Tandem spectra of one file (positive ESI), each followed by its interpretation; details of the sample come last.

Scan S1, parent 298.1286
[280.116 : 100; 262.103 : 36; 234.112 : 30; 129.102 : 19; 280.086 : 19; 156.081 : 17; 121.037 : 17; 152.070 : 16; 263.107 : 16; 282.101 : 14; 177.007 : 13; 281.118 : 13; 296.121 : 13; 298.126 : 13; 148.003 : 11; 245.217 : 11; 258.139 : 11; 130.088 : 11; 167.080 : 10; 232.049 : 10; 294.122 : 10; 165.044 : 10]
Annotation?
The ion is C14H20NO6+. This scan alone may not settle the call. It comes off at 76 s.

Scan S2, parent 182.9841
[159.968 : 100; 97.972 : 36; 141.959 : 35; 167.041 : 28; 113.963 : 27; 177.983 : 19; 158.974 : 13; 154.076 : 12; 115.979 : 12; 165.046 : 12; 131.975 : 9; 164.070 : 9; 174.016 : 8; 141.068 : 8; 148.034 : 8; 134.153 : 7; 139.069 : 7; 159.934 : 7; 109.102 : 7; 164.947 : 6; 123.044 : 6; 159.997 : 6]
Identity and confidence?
Reads as inorganic or metal-containing ion. It comes off at 72 s.

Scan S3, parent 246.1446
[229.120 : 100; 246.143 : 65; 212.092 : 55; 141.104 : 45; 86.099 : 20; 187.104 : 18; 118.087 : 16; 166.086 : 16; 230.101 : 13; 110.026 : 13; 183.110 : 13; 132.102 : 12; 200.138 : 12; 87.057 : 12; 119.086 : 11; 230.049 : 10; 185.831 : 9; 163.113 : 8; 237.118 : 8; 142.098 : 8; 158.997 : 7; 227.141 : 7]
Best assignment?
Precursor loses NH3 to 229.120, CH2O2 to 200.138. Fragments with one fitting formula: 132.102 C6H14NO2+, 118.087 C5H12NO2+. It comes off at 77 s.

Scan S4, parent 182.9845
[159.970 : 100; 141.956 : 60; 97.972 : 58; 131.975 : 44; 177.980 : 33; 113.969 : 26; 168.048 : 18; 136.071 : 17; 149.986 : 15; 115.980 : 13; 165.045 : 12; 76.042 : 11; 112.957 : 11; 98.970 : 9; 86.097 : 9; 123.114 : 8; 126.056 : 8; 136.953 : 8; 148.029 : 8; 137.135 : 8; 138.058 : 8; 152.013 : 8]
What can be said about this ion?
Reads as inorganic or metal-containing ion. This scan alone may not settle the call. It comes off at 66 s.

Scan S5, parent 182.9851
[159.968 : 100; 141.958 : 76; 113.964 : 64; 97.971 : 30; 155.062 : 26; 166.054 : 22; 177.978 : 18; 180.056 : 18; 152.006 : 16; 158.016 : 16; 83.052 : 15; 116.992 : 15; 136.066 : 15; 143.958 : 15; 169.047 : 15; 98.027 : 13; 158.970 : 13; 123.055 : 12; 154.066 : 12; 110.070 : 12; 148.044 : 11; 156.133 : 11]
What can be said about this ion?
Reads as inorganic or metal-containing ion. This scan alone may not settle the call. It comes off at 71 s.

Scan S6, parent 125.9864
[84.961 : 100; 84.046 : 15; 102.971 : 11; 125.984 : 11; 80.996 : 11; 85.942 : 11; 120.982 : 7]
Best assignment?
Likely calcium adduct ion: CaC3H4NO2+. It comes off at 72 s.

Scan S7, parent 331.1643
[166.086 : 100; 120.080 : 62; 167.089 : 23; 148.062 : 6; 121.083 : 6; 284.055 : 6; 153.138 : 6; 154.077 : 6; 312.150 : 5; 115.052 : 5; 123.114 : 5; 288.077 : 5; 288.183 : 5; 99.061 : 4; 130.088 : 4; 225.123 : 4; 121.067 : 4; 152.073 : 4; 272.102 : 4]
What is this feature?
The ion is C18H23N2O4+. This scan alone may not settle the call. It comes off at 73 s.
Peak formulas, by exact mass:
- 225.123 = C11H17N2O3+
- 166.086 = C9H12NO2+
- 153.138 = C9H17N2+

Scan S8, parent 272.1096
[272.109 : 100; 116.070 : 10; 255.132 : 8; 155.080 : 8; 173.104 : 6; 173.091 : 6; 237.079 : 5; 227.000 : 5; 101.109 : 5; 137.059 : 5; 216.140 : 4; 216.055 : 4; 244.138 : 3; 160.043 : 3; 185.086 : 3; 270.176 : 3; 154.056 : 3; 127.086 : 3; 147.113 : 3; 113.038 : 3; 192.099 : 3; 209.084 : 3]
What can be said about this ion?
Ion formula probably C10H19NNaO6+. This ion alone may not settle the call. It comes off at 70 s.

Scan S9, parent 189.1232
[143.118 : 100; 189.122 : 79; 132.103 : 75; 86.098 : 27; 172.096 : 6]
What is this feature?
C8H17N2O3+; most likely C8H16N2O3 as [M+H]+. No structure assigned. Class: Carboxylic acids and derivatives. This scan alone may not settle the call. It comes off at 74 s.
Peak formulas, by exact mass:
- 189.122 = precursor
- 172.096 = C8H14NO3+ (NH3 lost)
- 143.118 = C7H15N2O+ (CH2O2 lost)
- 132.103 = C6H14NO2+ (C2H3NO lost)
Chance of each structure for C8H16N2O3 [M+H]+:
- Gly-Leu, CC(C)CC(NC(=O)CN)C(=O)O: 0.30
- Gly-Ile, CCC(C)C(NC(=O)CN)C(=O)O: 0.10
- none of these: 0.60

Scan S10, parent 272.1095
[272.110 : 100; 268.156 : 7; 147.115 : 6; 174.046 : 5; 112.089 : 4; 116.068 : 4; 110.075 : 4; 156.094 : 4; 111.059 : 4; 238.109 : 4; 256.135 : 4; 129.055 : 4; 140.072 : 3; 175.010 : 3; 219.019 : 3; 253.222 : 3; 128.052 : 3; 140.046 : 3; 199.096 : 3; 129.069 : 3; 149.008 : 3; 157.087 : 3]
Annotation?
Ion formula probably C10H19NNaO6+. This ion alone may not settle the call. It comes off at 74 s.

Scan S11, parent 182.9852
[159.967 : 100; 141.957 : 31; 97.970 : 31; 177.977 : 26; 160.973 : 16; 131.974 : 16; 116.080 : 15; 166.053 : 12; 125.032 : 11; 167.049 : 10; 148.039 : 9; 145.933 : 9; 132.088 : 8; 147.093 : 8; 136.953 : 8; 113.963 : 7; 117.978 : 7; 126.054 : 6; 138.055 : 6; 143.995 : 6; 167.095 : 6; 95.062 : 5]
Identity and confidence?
Reads as inorganic or metal-containing ion. It comes off at 69 s.

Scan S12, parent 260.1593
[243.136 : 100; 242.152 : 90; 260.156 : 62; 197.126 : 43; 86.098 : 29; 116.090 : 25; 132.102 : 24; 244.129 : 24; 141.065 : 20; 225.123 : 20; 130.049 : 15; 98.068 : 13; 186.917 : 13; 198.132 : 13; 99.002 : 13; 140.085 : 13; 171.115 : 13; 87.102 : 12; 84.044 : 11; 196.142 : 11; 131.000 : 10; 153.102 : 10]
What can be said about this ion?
Precursor loses H2O + NH3 to 225.123. Fragments with one fitting formula: 141.065 C6H9N2O2+, 132.102 C6H14NO2+, 130.049 C5H8NO3+, 84.044 C4H6NO+. It comes off at 77 s.

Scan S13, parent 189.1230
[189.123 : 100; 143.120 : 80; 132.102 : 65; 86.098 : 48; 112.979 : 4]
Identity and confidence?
The ion is C8H17N2O3+. This scan alone may not settle the call. It comes off at 77 s.

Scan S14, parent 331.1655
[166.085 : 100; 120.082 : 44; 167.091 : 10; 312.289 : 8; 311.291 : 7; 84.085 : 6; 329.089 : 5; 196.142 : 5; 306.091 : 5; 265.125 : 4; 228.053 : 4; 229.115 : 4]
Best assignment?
The ion is C18H23N2O4+. This scan alone may not settle the call. It comes off at 69 s.
Peak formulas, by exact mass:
- 166.085 = C9H12NO2+

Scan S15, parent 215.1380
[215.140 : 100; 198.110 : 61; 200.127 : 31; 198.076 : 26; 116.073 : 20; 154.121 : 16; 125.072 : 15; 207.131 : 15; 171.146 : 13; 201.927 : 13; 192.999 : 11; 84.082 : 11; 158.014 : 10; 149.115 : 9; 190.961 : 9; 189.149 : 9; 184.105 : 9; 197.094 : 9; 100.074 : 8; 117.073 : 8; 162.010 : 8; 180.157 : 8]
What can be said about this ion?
Ion formula probably C10H19N2O3+. It comes off at 68 s.

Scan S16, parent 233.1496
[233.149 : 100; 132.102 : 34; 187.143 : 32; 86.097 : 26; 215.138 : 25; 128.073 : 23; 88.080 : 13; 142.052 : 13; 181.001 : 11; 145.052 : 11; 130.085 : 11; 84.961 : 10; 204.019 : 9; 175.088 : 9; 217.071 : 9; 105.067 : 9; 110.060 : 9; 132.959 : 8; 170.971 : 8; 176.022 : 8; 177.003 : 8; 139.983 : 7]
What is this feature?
The ion is C10H21N2O4+. It comes off at 66 s.

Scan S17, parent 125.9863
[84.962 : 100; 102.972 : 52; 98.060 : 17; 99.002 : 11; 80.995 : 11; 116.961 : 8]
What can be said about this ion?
Ion formula probably C3H6Cl2N+. This scan alone may not settle the call. Some main peaks are unassigned, so the spectrum may be mixed. It comes off at 70 s.

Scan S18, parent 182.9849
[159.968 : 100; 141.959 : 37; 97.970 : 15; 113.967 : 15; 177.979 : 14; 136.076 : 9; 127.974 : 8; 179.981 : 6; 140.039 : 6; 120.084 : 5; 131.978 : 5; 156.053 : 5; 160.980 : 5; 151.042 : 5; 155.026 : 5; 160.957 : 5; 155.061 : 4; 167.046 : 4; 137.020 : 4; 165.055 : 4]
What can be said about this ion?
Reads as inorganic or metal-containing ion. It comes off at 69 s.

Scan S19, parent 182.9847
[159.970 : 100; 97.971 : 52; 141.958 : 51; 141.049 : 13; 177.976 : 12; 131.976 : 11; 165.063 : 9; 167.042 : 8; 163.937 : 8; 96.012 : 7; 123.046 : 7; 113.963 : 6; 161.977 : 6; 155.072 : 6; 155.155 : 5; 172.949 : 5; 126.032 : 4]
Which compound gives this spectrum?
Reads as inorganic or metal-containing ion. It comes off at 74 s.

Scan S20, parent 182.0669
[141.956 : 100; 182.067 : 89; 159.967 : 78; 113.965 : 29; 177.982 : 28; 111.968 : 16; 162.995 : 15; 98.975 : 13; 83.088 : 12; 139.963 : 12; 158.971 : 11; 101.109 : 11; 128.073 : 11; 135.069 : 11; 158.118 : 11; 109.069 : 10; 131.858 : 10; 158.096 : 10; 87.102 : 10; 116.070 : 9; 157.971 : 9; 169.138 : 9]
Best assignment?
Ion formula probably C6H8N5O2+. The call may need more than this one scan. Some main peaks are unassigned, so the spectrum may be mixed. It comes off at 70 s.

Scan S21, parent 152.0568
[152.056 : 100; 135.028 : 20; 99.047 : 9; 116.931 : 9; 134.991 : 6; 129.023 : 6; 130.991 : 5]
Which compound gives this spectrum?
Ion formula probably C5H6N5O+. This scan alone may not settle the call. It comes off at 77 s.

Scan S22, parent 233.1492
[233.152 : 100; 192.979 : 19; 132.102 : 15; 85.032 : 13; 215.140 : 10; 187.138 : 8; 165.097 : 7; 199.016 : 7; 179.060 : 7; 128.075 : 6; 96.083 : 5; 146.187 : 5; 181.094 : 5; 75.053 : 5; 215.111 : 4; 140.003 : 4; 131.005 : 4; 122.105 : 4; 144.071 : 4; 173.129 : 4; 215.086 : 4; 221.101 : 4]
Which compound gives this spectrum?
Precursor loses C2H4O2 to 173.129. Fragments with one fitting formula: 132.102 C6H14NO2+. It comes off at 67 s.

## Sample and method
Sample origin: Mus musculus
Instrument: maXis
Time: 5 months
Extract: ethanol-water (9:1)
Method: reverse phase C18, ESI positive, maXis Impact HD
Material: feces
Treatment: high-fat diet
Antibiotics: none
Health: NASH driven HCC, TGFbRflox/flox
Strain: FVB
Project: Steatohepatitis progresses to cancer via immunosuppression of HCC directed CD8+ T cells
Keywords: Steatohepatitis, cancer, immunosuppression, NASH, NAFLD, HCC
